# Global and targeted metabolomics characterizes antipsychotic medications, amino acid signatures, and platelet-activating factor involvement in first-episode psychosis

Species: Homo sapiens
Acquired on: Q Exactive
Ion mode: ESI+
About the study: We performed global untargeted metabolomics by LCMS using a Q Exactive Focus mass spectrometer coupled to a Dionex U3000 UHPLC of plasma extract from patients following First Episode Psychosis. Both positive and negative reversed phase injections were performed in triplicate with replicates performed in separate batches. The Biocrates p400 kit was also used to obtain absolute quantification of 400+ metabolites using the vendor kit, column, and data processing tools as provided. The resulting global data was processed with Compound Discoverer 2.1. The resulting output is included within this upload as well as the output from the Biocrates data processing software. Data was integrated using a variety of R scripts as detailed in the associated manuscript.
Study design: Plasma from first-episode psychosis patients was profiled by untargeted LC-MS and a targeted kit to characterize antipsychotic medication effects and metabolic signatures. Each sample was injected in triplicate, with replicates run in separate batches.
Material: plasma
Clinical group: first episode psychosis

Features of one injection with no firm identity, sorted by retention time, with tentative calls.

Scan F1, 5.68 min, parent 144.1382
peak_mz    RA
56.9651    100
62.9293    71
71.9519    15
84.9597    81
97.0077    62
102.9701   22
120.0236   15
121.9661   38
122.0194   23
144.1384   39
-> Ion C8H18NO+, likely [M+H]+ of C8H17NO; structure open. Some main peaks are unassigned, so the spectrum may be mixed.

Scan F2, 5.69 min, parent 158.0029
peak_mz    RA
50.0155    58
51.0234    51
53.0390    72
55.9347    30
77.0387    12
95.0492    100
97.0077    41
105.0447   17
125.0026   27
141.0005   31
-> No confident formula. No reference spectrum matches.

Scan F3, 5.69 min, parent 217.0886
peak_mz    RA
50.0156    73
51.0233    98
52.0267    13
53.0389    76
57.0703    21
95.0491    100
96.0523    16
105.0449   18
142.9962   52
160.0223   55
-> Low-mass fragments fit 95.0491 C6H7O+, 57.0703 C4H9+, 53.0389 C4H5+, 51.0233 C4H3+. Tentative formulas, best first: C10H17O3S+ (score 0.20, explains 53%). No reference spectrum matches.

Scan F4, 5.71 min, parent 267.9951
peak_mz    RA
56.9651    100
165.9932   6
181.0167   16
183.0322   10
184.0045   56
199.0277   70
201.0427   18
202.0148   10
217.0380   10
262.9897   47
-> Likely calcium adduct ion: CaC9H10NO4S+.

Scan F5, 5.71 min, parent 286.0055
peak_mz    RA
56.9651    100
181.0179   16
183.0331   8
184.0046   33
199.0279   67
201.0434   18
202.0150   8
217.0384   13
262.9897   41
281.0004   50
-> Likely calcium adduct ion: CaC9H12NO5S+.

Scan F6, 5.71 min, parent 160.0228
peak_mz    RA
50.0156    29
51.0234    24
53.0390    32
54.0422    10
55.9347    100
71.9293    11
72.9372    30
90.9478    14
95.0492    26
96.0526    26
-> No confident formula. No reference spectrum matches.

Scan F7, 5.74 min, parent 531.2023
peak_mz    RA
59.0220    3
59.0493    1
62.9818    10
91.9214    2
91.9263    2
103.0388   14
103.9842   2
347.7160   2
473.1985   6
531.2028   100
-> Low-mass fragments fit 103.0388 C4H7O3+, 59.0493 C3H7O+. No confident formula. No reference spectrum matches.

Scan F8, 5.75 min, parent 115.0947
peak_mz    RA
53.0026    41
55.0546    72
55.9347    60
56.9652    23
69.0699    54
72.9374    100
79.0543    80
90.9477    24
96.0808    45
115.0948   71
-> Composition C6H12NO+; not identified further. What was isolated is the M+1 isotope of that ion.

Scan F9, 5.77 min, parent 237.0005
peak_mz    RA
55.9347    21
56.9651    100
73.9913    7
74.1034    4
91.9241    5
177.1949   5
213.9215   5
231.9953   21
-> Likely inorganic or metal-containing ion.

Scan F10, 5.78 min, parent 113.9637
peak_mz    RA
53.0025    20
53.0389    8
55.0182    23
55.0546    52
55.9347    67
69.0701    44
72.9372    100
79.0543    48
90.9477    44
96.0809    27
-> Likely iron adduct ion: FeC2H4NO+.

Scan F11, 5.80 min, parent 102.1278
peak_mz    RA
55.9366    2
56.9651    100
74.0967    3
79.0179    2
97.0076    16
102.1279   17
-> Composition C6H16N+; not identified further. A better scan would help confirm this. Some main peaks are unassigned, so the spectrum may be mixed.

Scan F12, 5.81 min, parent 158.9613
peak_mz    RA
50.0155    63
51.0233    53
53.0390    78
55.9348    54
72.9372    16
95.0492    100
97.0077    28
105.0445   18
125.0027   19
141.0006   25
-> No confident formula. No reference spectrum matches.

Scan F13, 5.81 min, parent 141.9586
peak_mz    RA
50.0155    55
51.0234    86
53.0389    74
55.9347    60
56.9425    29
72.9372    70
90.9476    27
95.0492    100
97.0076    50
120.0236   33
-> Likely iron adduct ion: FeC3H4NO2+.

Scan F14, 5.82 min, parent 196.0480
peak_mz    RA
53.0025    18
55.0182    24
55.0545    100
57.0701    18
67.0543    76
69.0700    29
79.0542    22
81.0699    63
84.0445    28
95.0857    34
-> Low-mass fragments fit 84.0445 C4H6NO+, 55.0182 C3H3O+. No confident formula. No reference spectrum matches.

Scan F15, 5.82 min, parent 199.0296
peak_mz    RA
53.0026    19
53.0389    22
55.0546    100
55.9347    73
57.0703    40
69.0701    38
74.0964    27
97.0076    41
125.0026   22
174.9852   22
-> No confident formula. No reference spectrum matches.

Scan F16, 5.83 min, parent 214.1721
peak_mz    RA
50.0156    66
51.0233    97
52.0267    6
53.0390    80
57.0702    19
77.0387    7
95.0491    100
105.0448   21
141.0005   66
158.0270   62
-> No confident formula. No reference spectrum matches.

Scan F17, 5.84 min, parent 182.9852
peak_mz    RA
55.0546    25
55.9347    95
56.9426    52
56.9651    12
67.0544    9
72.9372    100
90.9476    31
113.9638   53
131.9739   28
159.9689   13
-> Likely inorganic or metal-containing ion.

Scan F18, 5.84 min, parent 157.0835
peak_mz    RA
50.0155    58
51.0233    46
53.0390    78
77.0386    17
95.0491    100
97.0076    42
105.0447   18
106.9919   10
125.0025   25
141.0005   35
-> Ion formula probably C6H14NaO3+. This spectrum alone may not be enough to confirm it.

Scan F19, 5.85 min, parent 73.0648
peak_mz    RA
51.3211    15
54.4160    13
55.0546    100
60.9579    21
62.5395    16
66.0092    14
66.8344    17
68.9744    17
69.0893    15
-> Ion C4H9O+, likely [M+H]+ of C4H8O; structure open.

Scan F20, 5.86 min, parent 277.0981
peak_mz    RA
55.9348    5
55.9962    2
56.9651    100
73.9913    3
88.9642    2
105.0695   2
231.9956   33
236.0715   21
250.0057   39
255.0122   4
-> Likely calcium adduct ion: CaC14H18N2Na+.

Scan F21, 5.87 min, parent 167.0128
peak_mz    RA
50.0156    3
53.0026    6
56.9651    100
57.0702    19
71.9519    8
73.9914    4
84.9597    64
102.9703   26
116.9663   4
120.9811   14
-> Likely inorganic or metal-containing ion.

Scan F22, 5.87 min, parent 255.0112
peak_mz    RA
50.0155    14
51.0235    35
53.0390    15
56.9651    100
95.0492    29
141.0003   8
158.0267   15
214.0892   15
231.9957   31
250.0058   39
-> Low-mass fragments fit 53.0390 C4H5+, 51.0235 C4H3+. No confident formula. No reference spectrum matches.

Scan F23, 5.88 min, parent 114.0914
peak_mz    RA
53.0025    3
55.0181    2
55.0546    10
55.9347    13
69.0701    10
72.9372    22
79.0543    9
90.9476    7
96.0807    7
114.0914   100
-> Composition C6H12NO+; not identified further.

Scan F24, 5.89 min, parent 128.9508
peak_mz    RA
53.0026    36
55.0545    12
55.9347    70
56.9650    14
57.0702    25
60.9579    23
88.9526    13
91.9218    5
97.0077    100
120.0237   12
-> Likely iron adduct ion: FeC2H3NO2+.

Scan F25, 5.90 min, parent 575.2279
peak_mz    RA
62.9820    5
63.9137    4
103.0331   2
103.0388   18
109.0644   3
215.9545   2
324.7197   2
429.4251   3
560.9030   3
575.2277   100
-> Low-mass fragments fit 103.0388 C4H7O3+. Tentative formulas, best first: C33H35O9+ (score 0.21, explains 41%). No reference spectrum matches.

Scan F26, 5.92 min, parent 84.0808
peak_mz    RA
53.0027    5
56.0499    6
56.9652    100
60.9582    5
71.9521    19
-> Composition C5H10N+; not identified further. A better scan would help confirm this. Some main peaks are unassigned, so the spectrum may be mixed.

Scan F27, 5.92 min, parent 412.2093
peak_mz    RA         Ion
56.0498    24         C3H6N+
58.0655    14         C3H8N+
60.0811    31         C3H10N+
67.0545    8          C5H7+
71.0730    34
86.0963    28         C5H12N+
98.9841    31         H4O4P+
104.1069   100        C5H14NO+
184.0734   74         C5H15NO4P+
412.2103   49         C17H35NO8P+ (precursor)
-> Tentatively the lipid LPC 9:1;O (C17H34NO8P, [M+H]+).

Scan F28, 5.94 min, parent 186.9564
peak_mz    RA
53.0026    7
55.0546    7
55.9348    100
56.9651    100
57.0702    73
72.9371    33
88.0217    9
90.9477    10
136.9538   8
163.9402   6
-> Likely inorganic or metal-containing ion.

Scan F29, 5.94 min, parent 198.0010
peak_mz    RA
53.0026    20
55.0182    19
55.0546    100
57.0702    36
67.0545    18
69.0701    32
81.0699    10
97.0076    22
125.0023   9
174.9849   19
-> No confident formula. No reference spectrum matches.

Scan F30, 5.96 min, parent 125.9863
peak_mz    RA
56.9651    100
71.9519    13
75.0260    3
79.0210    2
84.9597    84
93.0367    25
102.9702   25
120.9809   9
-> Likely inorganic or metal-containing ion.

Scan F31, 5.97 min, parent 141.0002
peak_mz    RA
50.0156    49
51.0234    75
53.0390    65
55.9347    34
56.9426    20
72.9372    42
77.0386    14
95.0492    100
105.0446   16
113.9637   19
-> Composition C6H5O2S+; not identified further. Some main peaks are unassigned, so the spectrum may be mixed.

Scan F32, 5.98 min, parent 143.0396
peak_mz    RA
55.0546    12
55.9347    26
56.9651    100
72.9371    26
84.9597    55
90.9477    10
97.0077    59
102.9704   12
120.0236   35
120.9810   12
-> No confident formula. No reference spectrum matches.

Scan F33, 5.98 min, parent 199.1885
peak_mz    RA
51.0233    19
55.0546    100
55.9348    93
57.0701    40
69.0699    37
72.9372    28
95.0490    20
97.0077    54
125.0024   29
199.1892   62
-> No confident formula. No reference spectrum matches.

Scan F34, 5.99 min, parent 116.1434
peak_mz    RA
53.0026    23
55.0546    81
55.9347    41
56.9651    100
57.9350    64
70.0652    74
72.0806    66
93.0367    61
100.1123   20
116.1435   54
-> Low-mass fragments fit 100.1123 C6H14N+, 72.0806 C4H10N+. No confident formula. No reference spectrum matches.
